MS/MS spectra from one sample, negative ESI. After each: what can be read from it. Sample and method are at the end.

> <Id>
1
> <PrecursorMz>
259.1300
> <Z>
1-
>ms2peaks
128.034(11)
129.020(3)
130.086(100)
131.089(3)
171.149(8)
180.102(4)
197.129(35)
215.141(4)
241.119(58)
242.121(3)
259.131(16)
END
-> Ion C11H19N2O5-, likely [M-H]- of C11H20N2O5; structure open. The call may need more than this one scan. Retention 268 s. Collision energy 30.
Structure candidates for C11H20N2O5 [M-H]-, most likely first: 12% gamma-Glutamylleucine, CC(C)CC(NC(=O)CCC(N)C(=O)O)C(=O)O | 9% gamma-Glu-Ile, CCC(C)C(NC(=O)CCC(N)C(=O)O)C(=O)O | 79% other
Peak assignments: 128.034 C5H6NO3- | 130.086 C6H12NO2- | 171.149 C9H19N2O- (loss of C2O4) | 259.131 C11H19N2O5- precursor

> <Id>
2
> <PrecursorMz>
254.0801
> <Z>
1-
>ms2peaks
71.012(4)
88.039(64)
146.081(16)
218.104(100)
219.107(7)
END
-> The ion is C9H17ClNO5-. Another ion of the same compound would help confirm this. Retention 270 s. Collision energy 30.

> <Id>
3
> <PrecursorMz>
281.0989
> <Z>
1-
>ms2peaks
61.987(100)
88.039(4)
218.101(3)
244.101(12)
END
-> Formula candidates: C9H17N2O8- (48% of fragment height). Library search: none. Retention 271 s. Collision energy 30.

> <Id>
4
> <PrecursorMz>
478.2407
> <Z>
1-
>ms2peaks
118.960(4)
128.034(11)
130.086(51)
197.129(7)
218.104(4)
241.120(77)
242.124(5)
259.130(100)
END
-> Formula candidates: C20H36N3O10- (88% of fragment height). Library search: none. Retention 271 s. Collision energy 30.

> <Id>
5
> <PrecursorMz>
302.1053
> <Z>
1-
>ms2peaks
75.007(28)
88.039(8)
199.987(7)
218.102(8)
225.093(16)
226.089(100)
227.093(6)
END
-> No formula scored well. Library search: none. Retention 271 s. Collision energy 30.

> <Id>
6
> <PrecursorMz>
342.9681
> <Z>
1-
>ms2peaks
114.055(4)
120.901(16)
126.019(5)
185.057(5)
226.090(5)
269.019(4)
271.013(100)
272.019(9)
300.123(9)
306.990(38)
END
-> Neutral losses: HCl to 306.990. No formula scored well. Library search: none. Retention 272 s. Collision energy 30.

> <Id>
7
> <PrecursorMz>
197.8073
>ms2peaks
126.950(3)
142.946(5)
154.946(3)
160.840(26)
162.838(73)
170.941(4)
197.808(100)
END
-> Likely inorganic or metal-containing ion. Retention 275 s. Collision energy 30.

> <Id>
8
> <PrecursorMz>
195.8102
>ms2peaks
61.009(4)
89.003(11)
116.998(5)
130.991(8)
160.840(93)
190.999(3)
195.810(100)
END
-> Likely inorganic or metal-containing ion. The spectrum may be mixed. Retention 276 s. Collision energy 30.

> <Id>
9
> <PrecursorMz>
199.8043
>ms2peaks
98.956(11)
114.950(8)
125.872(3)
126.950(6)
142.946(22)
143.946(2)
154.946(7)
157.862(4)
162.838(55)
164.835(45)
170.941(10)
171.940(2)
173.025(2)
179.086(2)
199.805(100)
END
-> Likely inorganic or metal-containing ion. Retention 277 s. Collision energy 30.

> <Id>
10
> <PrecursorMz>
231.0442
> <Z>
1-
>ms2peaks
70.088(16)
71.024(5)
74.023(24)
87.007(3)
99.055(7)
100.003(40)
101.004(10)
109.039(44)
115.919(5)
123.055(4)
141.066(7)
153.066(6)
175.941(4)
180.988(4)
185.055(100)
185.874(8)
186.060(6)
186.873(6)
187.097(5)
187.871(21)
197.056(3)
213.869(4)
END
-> [M-H]- of C8H12N2O4S; a weak lead is 2-[(3-acetyl-1,3-thiazolidine-4-carbonyl)amino]acetic acid, CC(=O)N1CSCC1C(=O)NCC(=O)O or something close to it. Likely class: Carboxylic acids and derivatives. A better scan would help confirm this. Retention 278 s. Collision energy 30.
Structure candidates for C8H12N2O4S [M-H]-, most likely first: 51% 2-[(3-acetyl-1,3-thiazolidine-4-carbonyl)amino]acetic acid, CC(=O)N1CSCC1C(=O)NCC(=O)O | 49% other
Peak assignments: 71.024 C2H3N2O- | 74.023 C2H4NO2- | 99.055 C4H7N2O- | 100.003 C3H2NO3- | 109.039 C5H5N2O- | 141.066 C6H9N2O2- (loss of C2H2O2S) | 153.066 C7H9N2O2- (loss of CH2O2S) | 185.055 C7H9N2O4- (loss of CH2S)

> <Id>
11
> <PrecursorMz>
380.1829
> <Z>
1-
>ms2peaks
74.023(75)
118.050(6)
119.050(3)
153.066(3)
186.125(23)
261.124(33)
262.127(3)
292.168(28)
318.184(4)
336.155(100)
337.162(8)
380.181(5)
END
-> [M-H]- of C18H27N3O6; a weak lead is Tyr-Val-Thr, CC(C)C(NC(=O)C(N)Cc1ccc(O)cc1)C(=O)NC(C(=O)O)C(C)O or something close to it. Likely class: Polypeptides. Retention 278 s. Collision energy 30.
Structure candidates for C18H27N3O6 [M-H]-, most likely first: 52% Tyr-Val-Thr, CC(C)C(NC(=O)C(N)Cc1ccc(O)cc1)C(=O)NC(C(=O)O)C(C)O | 48% other
Peak assignments: 74.023 C2H4NO2- | 118.050 C4H8NO3- | 261.124 C17H15N3-• | 336.155 C16H22N3O5- (loss of C2H4O) | 380.181 C18H26N3O6- precursor

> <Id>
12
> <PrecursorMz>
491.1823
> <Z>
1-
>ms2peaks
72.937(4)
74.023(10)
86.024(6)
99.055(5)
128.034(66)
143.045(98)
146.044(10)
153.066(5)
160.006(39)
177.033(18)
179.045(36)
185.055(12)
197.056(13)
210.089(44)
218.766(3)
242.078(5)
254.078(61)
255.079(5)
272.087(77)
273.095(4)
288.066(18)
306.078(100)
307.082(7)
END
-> Formula candidates: C19H31N4O9S- (98% of fragment height). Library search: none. Retention 279 s. Collision energy 30.

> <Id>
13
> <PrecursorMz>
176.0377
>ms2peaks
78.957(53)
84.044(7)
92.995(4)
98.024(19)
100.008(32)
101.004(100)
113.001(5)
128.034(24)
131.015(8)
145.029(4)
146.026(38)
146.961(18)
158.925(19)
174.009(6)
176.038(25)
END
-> Neutral losses: CH2O to 146.026, CH4S to 128.034. No formula scored well. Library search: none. Retention 285 s. Collision energy 30.

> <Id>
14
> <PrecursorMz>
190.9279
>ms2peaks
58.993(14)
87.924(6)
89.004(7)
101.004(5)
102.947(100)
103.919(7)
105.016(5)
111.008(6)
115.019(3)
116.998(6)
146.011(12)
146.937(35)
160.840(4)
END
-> Likely inorganic or metal-containing ion. Retention 286 s. Collision energy 30.

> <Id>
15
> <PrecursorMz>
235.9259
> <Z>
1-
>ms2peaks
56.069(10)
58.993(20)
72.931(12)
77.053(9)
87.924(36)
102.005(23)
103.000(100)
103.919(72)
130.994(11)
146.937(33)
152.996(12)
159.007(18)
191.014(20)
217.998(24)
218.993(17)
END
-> Likely iron adduct ion: FeC4H4O8-. Retention 288 s. Collision energy 30.

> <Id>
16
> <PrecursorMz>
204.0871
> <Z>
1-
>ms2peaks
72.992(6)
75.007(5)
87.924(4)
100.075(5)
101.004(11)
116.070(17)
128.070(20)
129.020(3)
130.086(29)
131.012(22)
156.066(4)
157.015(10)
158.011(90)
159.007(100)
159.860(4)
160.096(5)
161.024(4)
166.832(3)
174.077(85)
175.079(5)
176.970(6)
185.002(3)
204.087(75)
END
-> Ion C8H14NO5-, likely [M-H]- of C8H15NO5; structure open. Retention 289 s. Collision energy 30.

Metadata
Species: Homo sapiens
MS platform: Agilent 6545 QTOF
Strain: MDA-MB-231
Material: breast cancer cells
Extract: 80% methanol
Genotype: control (empty vector)
Sample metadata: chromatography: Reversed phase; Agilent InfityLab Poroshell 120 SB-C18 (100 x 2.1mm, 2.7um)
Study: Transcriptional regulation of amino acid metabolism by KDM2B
